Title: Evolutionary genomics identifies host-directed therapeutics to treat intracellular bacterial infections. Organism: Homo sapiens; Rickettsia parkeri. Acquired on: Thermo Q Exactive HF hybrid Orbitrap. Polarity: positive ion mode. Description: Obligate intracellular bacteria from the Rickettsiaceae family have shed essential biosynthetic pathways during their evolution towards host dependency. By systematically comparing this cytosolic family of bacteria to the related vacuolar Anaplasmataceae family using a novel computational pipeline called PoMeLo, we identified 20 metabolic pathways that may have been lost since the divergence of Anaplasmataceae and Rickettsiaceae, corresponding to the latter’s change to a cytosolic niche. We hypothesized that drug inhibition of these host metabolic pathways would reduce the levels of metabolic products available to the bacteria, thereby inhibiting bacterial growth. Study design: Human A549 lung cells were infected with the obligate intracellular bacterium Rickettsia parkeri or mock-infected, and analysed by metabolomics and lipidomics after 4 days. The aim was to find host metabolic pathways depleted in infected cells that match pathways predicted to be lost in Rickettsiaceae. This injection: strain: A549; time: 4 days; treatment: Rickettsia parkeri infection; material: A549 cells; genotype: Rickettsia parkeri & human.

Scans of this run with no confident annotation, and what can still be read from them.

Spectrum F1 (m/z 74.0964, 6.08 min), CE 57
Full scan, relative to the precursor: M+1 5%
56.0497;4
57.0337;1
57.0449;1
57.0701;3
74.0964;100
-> Ion formula C4H12N+; adduct and structure open. Possibly formed in the source.

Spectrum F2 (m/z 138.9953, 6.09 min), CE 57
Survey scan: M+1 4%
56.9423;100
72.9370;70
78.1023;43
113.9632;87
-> Likely inorganic or metal-containing ion. Confidence 0.65.

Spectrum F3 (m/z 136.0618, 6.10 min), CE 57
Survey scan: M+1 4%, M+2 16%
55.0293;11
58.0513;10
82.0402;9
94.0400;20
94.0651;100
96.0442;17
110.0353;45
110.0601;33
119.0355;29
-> Assigned ions: 119.0355 C5H3N4+, 94.0400 C4H4N3+, 82.0402 C3H4N3+, 55.0293 C2H3N2+. Ion formula C5H6N5+; adduct and structure open. Much of the strong signal is not assigned to this ion.

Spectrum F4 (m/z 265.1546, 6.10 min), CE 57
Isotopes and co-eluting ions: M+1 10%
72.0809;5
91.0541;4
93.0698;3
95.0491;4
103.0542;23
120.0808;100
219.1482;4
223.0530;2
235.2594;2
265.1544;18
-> [M+H]+ of C14H20N2O3; probably Phenylalanylvaline, CC(C)C(NC(=O)C(N)Cc1ccccc1)C(=O)O or a near isomer. Confidence 0.78.
Chance of each structure for C14H20N2O3 [M+H]+: 78% Phenylalanylvaline, CC(C)C(NC(=O)C(N)Cc1ccccc1)C(=O)O; 22% not listed

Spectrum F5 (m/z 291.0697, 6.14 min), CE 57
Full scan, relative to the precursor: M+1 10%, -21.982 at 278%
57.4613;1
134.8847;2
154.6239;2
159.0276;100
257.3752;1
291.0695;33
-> Ion formula probably C10H12N4NaO5+. This scan alone may not settle the call. Confidence 0.77.
Chance of each structure for C10H12N4O5 [M+Na]+: 26% Inosine, O=c1nc[nH]c2c1ncn2C1OC(CO)C(O)C1O; 74% not listed

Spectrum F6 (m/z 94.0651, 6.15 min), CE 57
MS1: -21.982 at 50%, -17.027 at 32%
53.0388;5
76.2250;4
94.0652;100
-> Ion formula C6H8N+; adduct and structure open. This scan alone may not settle the call. Confidence 0.98.

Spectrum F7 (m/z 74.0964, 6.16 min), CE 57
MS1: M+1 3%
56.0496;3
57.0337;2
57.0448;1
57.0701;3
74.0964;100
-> Ion formula C4H12N+; adduct and structure open. Possibly formed in the source.

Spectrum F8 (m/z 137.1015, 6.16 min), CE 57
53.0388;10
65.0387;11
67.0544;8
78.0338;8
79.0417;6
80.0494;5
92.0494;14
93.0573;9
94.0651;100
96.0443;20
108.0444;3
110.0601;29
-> No annotation. The spectrum may be mixed.

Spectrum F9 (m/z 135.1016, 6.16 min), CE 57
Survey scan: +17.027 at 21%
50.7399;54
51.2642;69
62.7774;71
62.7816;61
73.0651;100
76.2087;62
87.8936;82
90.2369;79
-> Ion formula C6H15O3+; adduct and structure open. This scan alone may not settle the call. Much of the strong signal is not assigned to this ion.

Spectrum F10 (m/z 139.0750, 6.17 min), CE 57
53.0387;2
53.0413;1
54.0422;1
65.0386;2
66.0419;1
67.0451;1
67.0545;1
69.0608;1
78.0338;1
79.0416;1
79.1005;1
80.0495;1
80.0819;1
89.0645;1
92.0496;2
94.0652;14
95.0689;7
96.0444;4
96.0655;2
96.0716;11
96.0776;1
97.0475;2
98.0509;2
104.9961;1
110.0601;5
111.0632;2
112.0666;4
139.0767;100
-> Small ions: 110.0601 C6H8NO+, 96.0444 C5H6NO+, 94.0652 C6H8N+. The spectrum may be mixed.

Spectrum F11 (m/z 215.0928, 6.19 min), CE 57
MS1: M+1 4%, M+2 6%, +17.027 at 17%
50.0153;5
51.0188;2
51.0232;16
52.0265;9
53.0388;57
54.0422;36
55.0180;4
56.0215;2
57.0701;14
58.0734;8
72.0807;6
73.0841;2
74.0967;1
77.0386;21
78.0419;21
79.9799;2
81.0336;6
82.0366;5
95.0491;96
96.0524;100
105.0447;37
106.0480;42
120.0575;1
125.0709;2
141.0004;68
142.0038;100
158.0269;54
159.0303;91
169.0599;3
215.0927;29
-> Precursor loses C4H8 to 159.0303. Small ions: 105.0447 C6H5N2+, 95.0491 C6H7O+, 53.0388 C4H5+.

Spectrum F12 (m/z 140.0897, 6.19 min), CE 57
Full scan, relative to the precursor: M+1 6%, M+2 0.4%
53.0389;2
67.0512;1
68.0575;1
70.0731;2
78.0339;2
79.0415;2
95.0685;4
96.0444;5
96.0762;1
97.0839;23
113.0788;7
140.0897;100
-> Precursor loses HCN to 113.0788, HNCO to 97.0839, CH3NO to 95.0685.

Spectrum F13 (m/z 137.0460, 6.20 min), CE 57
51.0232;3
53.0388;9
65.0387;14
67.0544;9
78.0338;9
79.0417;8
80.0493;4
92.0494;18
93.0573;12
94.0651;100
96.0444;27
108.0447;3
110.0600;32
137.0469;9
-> Ion C5H5N4O+, likely [M+H]+ of C5H4N4O; structure open. The spectrum may be mixed.

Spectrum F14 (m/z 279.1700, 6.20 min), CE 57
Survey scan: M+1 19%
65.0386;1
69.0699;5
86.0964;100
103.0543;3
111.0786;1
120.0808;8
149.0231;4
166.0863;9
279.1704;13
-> [M+H]+ of C15H22N2O3; a weak lead is H-Leu-Phe-OH, CC(C)CC(N)C(=O)NC(Cc1ccccc1)C(=O)O or something close to it. Confidence 0.52.
Chance of each structure for C15H22N2O3 [M+H]+: 52% H-Leu-Phe-OH, CC(C)CC(N)C(=O)NC(Cc1ccccc1)C(=O)O; 6% H-Ile-Phe, CCC(C)C(N)C(=O)NC(Cc1ccccc1)C(=O)O; 42% not listed

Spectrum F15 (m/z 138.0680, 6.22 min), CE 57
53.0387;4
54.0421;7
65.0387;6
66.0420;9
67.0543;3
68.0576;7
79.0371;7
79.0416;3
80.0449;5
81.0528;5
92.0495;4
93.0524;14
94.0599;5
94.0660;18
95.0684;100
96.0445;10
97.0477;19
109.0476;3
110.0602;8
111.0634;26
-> Small ions: 110.0602 C6H8NO+, 96.0445 C5H6NO+, 65.0387 C5H5+. The spectrum may be mixed.

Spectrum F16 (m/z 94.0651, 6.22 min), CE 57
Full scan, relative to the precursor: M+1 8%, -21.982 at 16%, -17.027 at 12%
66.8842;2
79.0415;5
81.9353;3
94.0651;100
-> Ion C6H8N+, likely [M+H]+ of C6H7N; structure open.
